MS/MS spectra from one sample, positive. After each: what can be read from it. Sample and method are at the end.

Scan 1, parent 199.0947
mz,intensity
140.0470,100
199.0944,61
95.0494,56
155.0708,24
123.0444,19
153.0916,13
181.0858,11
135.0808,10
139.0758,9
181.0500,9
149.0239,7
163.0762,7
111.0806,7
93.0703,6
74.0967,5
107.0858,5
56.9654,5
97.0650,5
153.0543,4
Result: Low-mass fragments fit 155.0708 C8H11O3+, 123.0444 C7H7O2+, 111.0806 C7H11O+. No formula scored well. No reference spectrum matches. RT 0.9 min.

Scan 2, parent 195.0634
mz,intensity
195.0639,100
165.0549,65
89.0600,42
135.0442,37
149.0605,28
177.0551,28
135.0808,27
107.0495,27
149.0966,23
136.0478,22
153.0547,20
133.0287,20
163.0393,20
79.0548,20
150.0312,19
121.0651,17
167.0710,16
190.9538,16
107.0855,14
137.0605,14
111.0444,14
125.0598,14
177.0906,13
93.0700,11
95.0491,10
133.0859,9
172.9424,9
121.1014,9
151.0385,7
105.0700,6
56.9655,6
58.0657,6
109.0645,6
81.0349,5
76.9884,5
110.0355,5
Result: Ion formula probably C8H12NaO4+. This scan alone may not settle the call. RT 0.9 min.

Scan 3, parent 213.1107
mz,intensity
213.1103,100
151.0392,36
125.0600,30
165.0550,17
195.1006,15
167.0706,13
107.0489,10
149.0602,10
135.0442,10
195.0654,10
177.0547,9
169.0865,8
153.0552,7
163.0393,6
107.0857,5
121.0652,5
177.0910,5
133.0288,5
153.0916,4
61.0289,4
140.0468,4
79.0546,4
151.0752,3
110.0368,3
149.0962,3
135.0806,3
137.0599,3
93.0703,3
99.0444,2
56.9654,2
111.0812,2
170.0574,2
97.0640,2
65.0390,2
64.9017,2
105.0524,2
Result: Losses from the precursor: H2O to 195.1006. Ion formula probably C9H18NaO4+. The call may need more than this one scan. RT 1.0 min.

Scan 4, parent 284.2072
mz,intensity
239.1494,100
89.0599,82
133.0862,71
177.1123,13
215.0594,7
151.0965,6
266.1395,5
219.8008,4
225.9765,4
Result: Losses from the precursor: C2H7N to 239.1494. Main product ions: 239.1494 C10H23O6+, 89.0599 C4H9O2+. Tentatively 3,6,9,12,15-Pentaoxaheptadecan-1-ol, CCOCCOCCOCCOCCOCCO (C12H26O6, [M+NH4]+). Class: Organooxygen compounds. RT 0.9 min.
Candidates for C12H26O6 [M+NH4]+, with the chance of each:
- 3,6,9,12,15-Pentaoxaheptadecan-1-ol, CCOCCOCCOCCOCCOCCO (54%)
- not listed (46%)

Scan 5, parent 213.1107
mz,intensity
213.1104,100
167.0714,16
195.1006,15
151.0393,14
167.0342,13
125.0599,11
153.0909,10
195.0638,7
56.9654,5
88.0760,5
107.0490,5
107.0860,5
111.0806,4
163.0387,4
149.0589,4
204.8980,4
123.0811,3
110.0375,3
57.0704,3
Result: Losses from the precursor: H2O to 195.1006. Low-mass fragments fit 125.0599 C7H9O2+, 111.0806 C7H11O+, 107.0860 C8H11+, 107.0490 C7H7O+, 88.0760 C4H10NO+, 57.0704 C4H9+. No formula scored well. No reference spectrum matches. RT 1.2 min.

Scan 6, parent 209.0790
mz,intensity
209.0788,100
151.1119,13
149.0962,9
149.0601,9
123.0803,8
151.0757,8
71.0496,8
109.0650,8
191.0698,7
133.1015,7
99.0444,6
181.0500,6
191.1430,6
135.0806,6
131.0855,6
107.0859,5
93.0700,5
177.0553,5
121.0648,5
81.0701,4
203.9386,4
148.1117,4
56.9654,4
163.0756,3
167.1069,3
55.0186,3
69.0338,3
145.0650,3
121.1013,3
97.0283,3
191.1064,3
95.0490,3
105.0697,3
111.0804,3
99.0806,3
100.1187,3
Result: Peaks explained: 151.0757 C9H11O2+, 149.0601 C9H9O2+, 123.0803 C8H11O+. Ion formula probably C9H14NaO4+. RT 0.8 min.

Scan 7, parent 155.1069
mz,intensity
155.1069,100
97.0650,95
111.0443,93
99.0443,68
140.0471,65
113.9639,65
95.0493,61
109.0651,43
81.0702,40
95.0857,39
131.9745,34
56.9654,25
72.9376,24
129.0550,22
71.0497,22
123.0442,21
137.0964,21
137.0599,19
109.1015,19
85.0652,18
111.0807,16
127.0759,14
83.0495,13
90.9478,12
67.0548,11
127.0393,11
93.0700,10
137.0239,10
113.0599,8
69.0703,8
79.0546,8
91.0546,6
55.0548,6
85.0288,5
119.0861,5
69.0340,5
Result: Losses from the precursor: H2O to 137.0964, C2H6O to 109.0651, C4H8 to 99.0443, C2H4O2 to 95.0857. Fragment formulas: 111.0443 C6H7O2+, 99.0443 C5H7O2+, 97.0650 C6H9O+, 95.0493 C6H7O+. Ion C9H15O2+, likely [M+H]+ of C9H14O2; structure open. RT 1.0 min.

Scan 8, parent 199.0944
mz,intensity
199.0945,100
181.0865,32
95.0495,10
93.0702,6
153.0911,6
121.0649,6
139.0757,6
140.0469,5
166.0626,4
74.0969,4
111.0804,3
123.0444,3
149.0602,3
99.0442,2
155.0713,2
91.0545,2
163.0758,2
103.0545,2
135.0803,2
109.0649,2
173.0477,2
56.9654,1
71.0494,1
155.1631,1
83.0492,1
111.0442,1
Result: Ion formula probably C8H16NaO4+. This ion alone may not settle the call. RT 1.2 min.

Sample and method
Organism: Homo sapiens
Acquired on: Q Exactive
Preparation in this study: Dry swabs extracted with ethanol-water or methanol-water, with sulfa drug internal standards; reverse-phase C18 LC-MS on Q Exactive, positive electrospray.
This injection: extract: ethanol-water (1:1); method: C18 reverse phase, positive ESI, Q Exactive; material: skin swab; time: day 31; treatment: bacteriophage therapy with antibiotics; clinical group: Staphylococcus aureus device infection
Dataset: Bacteriophage
Accession: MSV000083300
